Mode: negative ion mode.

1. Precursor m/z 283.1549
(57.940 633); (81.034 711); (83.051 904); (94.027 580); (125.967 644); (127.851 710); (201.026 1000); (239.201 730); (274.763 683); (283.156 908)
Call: Tentative composition C15H23O5-. A better scan would help confirm this. The spectrum may be mixed. Eluted at 1.4 min. CE 30.

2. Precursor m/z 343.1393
(59.014 1000) C2H3O2-; (65.033 256); (215.066 231); (330.978 245); (343.140 356) C16H23O8- (precursor)
Call: Tentative composition C16H23O8-. Confidence 0.64. The spectrum may be mixed. Eluted at 1.4 min. CE 30.

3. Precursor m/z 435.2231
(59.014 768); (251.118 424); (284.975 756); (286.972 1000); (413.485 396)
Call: Tentative composition C20H35O10-. A better scan would help confirm this. Some main peaks are unassigned, so the spectrum may be mixed. The spectrum may be mixed. Eluted at 1.4 min. CE 30.

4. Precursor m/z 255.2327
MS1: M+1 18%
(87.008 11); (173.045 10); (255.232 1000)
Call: Tentative composition C16H31O2-. A better scan would help confirm this. Eluted at 1.4 min. CE 30.

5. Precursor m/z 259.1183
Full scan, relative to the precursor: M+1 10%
(59.014 663) C2H3O2-; (87.009 1000) C3H3O3- (C9H16O3 lost); (93.006 223); (99.045 363) C5H7O2- (C7H12O4 lost); (259.119 706) C12H19O6- (precursor)
Call: Likely formula C11H18O4 ([M+HCOO]-, ion C12H19O6-). Confidence 0.80. Eluted at 1.4 min. CE 30.

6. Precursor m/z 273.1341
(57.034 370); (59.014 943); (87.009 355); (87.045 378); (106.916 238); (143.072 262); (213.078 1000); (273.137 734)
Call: Unknown. The spectrum may be mixed. Eluted at 1.4 min. CE 30.

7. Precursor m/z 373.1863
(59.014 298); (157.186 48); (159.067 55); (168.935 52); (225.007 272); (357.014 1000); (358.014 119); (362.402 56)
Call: Ion formula C18H29O8-; adduct and structure open. A better scan would help confirm this. Some main peaks are unassigned, so the spectrum may be mixed. The spectrum may be mixed. Eluted at 1.4 min. CE 30.

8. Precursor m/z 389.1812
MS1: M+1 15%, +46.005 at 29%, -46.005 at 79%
(59.014 1000) C2H3O2-; (119.104 136); (125.887 138); (201.158 154); (229.765 156)
Call: Tentative composition C18H29O9-. Confidence 0.64. Eluted at 1.4 min. CE 30.

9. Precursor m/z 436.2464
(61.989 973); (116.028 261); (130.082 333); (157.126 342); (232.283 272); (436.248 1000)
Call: Tentative composition C20H39NO7P-. A better scan would help confirm this. Confidence 0.72. The spectrum may be mixed. Eluted at 1.4 min. CE 30.

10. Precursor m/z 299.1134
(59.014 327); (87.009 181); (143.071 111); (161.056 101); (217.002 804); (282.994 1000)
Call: Not annotated. The spectrum may be mixed. Eluted at 1.4 min. CE 30.

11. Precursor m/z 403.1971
(55.063 229); (59.014 1000) C2H3O2-; (97.066 295) C6H9O-; (118.871 223); (322.916 210)
Call: Tentative composition C19H31O9-. Confidence 0.54. The spectrum may be mixed. Eluted at 1.4 min. CE 30.

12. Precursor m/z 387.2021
(59.014 1000) C2H3O2-; (87.009 292) C3H3O3-; (141.018 549); (254.168 277) C18H22O-•; (387.203 525) C19H31O8- (precursor)
Call: Tentative composition C19H31O8-. Confidence 0.53. The spectrum may be mixed. Eluted at 1.4 min. CE 30.

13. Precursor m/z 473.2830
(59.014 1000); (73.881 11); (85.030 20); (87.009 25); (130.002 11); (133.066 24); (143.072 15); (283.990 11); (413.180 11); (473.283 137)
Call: Candidate ion formulas, none certain: C27H41N2O3S-, score 0.10. The spectrum may be mixed. Eluted at 1.4 min. CE 30.

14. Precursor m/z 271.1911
(56.024 629); (59.014 860) C2H3O2-; (71.050 583) C4H7O-; (86.990 492); (87.009 691) C3H3O3- (C12H24O lost); (189.187 465); (213.902 420); (271.193 1000) C15H27O4- (precursor)
Call: Tentative composition C15H27O4-. Confidence 0.76. The spectrum may be mixed. Eluted at 1.4 min. CE 30.

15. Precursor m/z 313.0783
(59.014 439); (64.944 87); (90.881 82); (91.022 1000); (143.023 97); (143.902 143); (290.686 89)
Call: Candidate ion formulas, none certain: C11H21O6S2-, score 0.10. The spectrum may be mixed. Eluted at 1.4 min. CE 30.

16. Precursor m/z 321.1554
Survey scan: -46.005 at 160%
(54.963 240); (57.035 295) C3H5O-; (59.014 1000) C2H3O2-; (113.061 312) C6H9O2-
Call: Tentative composition C14H25O8-. A better scan would help confirm this. Confidence 0.87. Eluted at 1.4 min. CE 30.

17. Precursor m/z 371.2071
(51.920 291); (59.014 1000) C2H3O2-; (353.039 674); (371.212 446) C19H31O7- (precursor)
Call: Tentative composition C19H31O7-. Confidence 0.81. The spectrum may be mixed. Eluted at 1.4 min. CE 30.

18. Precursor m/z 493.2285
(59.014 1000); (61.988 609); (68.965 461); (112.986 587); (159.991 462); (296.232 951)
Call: Tentative composition C22H37O12-. This ion alone may not settle the call. Some main peaks are unassigned, so the spectrum may be mixed. The spectrum may be mixed. Eluted at 1.4 min. CE 30.

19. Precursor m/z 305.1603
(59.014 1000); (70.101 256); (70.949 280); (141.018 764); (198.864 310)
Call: Tentative composition C14H25O7-. A better scan would help confirm this. The spectrum may be mixed. Eluted at 1.4 min. CE 30.

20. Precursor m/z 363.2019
(59.014 1000) C2H3O2-; (122.984 236); (129.056 514) C6H9O3-; (267.876 252); (305.739 276); (320.977 251)
Call: Ion formula C17H31O8-; adduct and structure open. A better scan would help confirm this. Confidence 0.90. The spectrum may be mixed. Eluted at 1.4 min. CE 30.

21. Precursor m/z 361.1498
(59.014 1000) C2H3O2-; (259.114 106); (301.026 380)
Call: Tentative composition C16H25O9-. Confidence 0.64. The spectrum may be mixed. Eluted at 1.4 min. CE 30.

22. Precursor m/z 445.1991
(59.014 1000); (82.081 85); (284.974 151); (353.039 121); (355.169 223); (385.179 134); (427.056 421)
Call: Unknown. The spectrum may be mixed. Eluted at 1.4 min. CE 30.

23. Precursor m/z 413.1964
(59.014 1000) C2H3O2-; (85.030 411) C4H5O2-; (87.009 187) C3H3O3-; (98.992 180); (133.065 269) C9H9O-
Call: Tentative composition C24H29O6-. A better scan would help confirm this. Confidence 0.88. The spectrum may be mixed. Eluted at 1.4 min. CE 30.

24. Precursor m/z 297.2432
(59.014 109) C2H3O2-; (274.185 62); (297.243 1000) C18H33O3- (precursor)
Call: Likely formula C18H34O3 ([M-H]-, ion C18H33O3-). A better scan would help confirm this. Confidence 0.74. The spectrum may be mixed. Eluted at 1.4 min. CE 30.

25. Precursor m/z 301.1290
(59.014 1000) C2H3O2-; (99.046 224) C5H7O2-; (113.061 264) C6H9O2- (C8H12O5 lost); (131.076 171); (256.134 183)
Call: Tentative composition C14H21O7-. Confidence 0.85. The spectrum may be mixed. Eluted at 1.4 min. CE 30.

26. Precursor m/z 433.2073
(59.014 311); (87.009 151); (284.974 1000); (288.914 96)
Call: Tentative composition C20H33O10-. A better scan would help confirm this. Some main peaks are unassigned, so the spectrum may be mixed. The spectrum may be mixed. Eluted at 1.4 min. CE 30.

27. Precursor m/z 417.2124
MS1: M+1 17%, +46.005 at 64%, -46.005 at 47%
(53.980 213); (59.014 1000) C2H3O2-; (87.008 235) C3H3O3-; (165.204 191); (264.152 214) C19H20O-•
Call: Ion formula C20H33O9-; adduct and structure open. A better scan would help confirm this. Confidence 0.95. Eluted at 1.4 min. CE 30.

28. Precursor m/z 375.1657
(59.014 1000) C2H3O2-; (87.009 250) C3H3O3-; (274.141 151); (359.012 564)
Call: Tentative composition C17H27O9-. Confidence 0.57. The spectrum may be mixed. Eluted at 1.4 min. CE 30.

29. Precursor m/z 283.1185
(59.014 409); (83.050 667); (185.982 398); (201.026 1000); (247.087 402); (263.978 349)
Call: Ion formula C14H19O6-; adduct and structure open. A better scan would help confirm this. The spectrum may be mixed. Eluted at 1.4 min. CE 30.

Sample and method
Species: Caenorhabditis elegans
Acquired on: Thermo Orbitrap ID-X Tribrid
Time: day 1 adult
Method: negative mode lipidomics, C18
Material: whole worms (day 1 adults)
Genotype: osm-8(dr170) mutant
Medium: NGM plates with OP50, 51 mM NaCl
Run details: sample source: C.Elegans tissue
Project: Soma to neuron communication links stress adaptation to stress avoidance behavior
